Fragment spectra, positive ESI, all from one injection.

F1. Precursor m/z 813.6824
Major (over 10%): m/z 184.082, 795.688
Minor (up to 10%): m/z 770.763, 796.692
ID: Best ion formula, uncertain: C47H94N2O6P+. Observed at 23.4 min.

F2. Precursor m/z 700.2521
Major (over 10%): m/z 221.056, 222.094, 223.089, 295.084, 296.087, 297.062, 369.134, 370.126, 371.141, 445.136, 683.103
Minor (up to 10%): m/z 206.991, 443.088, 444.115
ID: Reads as siloxane background ion. A better scan would help confirm this. Observed at 23.1 min.

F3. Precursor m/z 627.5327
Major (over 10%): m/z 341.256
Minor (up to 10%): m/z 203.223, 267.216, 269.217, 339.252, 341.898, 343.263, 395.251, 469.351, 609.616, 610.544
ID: Composition C41H71O4+; not identified further. A better scan would help confirm this. Some main peaks are unassigned, so the spectrum may be mixed. Observed at 23.0 min.

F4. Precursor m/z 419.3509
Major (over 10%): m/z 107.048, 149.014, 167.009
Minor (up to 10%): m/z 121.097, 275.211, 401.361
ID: Best ion formula, uncertain: C27H47O3+. A better scan would help confirm this. Some main peaks are unassigned, so the spectrum may be mixed. Observed at 23.3 min.

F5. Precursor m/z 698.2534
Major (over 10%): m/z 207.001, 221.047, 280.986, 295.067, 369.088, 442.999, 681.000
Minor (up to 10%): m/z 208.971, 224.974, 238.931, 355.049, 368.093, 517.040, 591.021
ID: Reads as siloxane background ion. A better scan would help confirm this. Observed at 23.1 min.

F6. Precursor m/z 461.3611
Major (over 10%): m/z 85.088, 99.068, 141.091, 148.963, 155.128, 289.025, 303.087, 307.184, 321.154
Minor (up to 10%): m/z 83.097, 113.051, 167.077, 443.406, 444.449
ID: Composition C29H49O4+; not identified further. A better scan would help confirm this. Some main peaks are unassigned, so the spectrum may be mixed. Observed at 22.9 min.

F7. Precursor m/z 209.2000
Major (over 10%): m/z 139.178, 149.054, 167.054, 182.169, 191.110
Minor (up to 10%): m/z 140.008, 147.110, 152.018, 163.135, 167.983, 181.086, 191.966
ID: Best ion formula, uncertain: C13H25N2+. A better scan would help confirm this. Some main peaks are unassigned, so the spectrum may be mixed. Observed at 22.9 min.

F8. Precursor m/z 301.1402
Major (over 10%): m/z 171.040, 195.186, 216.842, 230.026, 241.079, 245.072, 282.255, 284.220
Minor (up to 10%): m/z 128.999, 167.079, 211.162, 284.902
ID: Composition C16H22NaO4+; not identified further. This ion alone may not settle the call. Observed at 23.4 min.

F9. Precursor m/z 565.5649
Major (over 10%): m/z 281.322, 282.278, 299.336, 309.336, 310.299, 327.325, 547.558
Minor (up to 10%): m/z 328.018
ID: Composition C36H73N2O2+; not identified further. A better scan would help confirm this. Observed at 22.8 min.

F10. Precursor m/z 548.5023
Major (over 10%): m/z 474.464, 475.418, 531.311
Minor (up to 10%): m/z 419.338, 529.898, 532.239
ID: Composition C35H66NO3+; not identified further. A better scan would help confirm this. Observed at 23.3 min.

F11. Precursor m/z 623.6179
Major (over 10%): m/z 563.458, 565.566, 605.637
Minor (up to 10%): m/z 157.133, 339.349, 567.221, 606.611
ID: Reads as inorganic or metal-containing ion. Observed at 22.8 min.

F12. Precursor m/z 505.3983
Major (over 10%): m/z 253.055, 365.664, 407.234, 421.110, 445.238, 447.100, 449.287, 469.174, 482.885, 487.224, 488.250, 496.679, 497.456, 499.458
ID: Best ion formula, uncertain: C30H53N2O4+. A better scan would help confirm this. Some main peaks are unassigned, so the spectrum may be mixed. Observed at 22.8 min.

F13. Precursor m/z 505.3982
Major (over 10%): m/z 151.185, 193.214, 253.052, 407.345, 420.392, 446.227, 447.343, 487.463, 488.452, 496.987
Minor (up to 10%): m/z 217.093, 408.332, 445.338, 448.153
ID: Best ion formula, uncertain: C30H53N2O4+. A better scan would help confirm this. Observed at 23.2 min.

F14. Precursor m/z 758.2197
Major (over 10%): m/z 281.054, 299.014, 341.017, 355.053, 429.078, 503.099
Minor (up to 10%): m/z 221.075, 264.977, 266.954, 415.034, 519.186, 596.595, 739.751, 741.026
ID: Reads as siloxane background ion. Observed at 22.7 min.

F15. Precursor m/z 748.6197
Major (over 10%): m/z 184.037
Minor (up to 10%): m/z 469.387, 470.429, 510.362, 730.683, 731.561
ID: Best ion formula, uncertain: C42H87NO7P+. A better scan would help confirm this. Observed at 22.7 min.
Annotated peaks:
184.037: C4H11NO5P+

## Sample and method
Sample origin: Homo sapiens
Instrument: LTQ Velos ETD
Preparation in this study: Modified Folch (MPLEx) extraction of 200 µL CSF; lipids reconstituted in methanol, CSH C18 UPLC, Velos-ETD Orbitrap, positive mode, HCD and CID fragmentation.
Clinical group: reference population (no known metabolic disease)
Material: cerebrospinal fluid
Method: lipidomics LC-MS/MS positive mode
Study: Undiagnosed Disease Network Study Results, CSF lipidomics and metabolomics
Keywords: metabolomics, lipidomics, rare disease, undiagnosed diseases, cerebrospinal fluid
